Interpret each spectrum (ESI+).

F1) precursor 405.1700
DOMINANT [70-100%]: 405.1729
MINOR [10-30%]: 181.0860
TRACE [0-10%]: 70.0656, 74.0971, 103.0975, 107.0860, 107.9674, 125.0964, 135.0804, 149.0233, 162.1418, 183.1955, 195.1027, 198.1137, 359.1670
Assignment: Ranked ion formulas (unconfirmed): C17H29N2O7S+ (78% of fragment height). Top candidate: [M+H]+ of C17H28N2O7S. If C17H29N2O7S+: assigned ions: 198.1137 C10H16NO3+, 195.1027 C11H15O3+, 181.0860 C10H13O3+, 149.0233 C8H5O3+, 135.0804 C9H11O+, 125.0964 C8H13O+, 107.0860 C8H11+, 74.0971 C4H12N+, 70.0656 C4H8N+. RT 9.8 min.

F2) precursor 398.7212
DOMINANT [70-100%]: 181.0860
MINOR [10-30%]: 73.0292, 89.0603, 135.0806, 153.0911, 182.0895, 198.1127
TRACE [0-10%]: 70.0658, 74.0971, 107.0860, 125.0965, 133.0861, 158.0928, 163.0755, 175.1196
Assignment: Low-mass fragments fit 158.0928 C6H12N3O2+, 125.0965 C8H13O+, 107.0860 C8H11+, 89.0603 C4H9O2+, 74.0971 C4H12N+, 73.0292 C3H5O2+. RT 9.7 min.

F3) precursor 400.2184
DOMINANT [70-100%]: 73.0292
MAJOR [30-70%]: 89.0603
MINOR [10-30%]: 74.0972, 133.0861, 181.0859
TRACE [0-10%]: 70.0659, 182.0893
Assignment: Tentative composition C16H34NO10+. Estimated probability 0.65. RT 9.8 min.
Peak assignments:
- 181.0859 = C10H13O3+
- 133.0861 = C6H13O3+
- 89.0603 = C4H9O2+
- 73.0292 = C3H5O2+
Candidates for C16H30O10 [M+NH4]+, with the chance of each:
- O=C(O)CCOCCOCCOCCOCCOCCOCCC(=O)O (21%)
- O=COCCOCCOCCOCCOCCOCCOCCOC=O (in silico) (3%)
- other (76%)

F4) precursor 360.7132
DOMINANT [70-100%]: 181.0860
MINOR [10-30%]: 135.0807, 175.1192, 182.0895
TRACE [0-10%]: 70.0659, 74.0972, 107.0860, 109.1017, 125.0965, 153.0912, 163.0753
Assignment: Low-mass fragments fit 135.0807 C9H11O+, 125.0965 C8H13O+, 109.1017 C8H13+, 107.0860 C8H11+, 74.0972 C4H12N+. RT 9.7 min.

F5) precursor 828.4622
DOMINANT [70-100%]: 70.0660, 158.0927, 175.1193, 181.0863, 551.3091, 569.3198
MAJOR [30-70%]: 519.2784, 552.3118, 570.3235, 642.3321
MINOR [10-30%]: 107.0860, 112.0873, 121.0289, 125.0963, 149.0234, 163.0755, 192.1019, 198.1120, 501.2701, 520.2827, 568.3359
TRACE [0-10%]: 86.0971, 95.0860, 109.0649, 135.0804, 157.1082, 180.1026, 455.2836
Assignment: Low-mass fragments fit 158.0927 C6H12N3O2+, 125.0963 C8H13O+, 112.0873 C5H10N3+, 107.0860 C8H11+, 95.0860 C7H11+, 86.0971 C5H12N+, 70.0660 C4H8N+. Possible markers: 70.0660 (proline immonium). RT 9.7 min.

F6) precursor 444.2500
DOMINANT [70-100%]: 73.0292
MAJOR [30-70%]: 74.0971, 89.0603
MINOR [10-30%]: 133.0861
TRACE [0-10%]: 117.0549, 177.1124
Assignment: Ranked ion formulas (unconfirmed): C24H34N3O5+ (89% of fragment height). Top candidate: [M+H]+ of C24H33N3O5. If C24H34N3O5+: main product ions: 117.0549 C5H9O3+, 74.0971 C4H12N+, 73.0292 C3H5O2+. RT 9.8 min.

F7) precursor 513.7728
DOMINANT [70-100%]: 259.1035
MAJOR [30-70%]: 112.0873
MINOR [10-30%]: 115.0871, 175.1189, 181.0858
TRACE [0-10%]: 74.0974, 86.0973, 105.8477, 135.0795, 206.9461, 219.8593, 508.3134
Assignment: Low-mass fragments fit 115.0871 C5H11N2O+, 112.0873 C5H10N3+, 74.0974 C4H12N+. RT 9.7 min.

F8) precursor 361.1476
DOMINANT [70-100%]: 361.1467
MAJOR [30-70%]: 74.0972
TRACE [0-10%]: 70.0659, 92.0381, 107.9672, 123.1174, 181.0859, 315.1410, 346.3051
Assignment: Tentative composition C14H26NaO9+. This ion alone may not settle the call. RT 9.7 min.

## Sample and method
Organism or sample type: Theonella swinhoei
Mass spectrometer: Q Exactive
Study design: Extracts of whole Theonella swinhoei (yellow chemotype) sponge were compared with two Entotheonella-enriched cell fractions obtained by differential centrifugation. The aim is to link the sponge's polyketides and modified peptides to the Entotheonella symbiont.
Sample: material: whole sponge; strain: yellow chemotype
Study: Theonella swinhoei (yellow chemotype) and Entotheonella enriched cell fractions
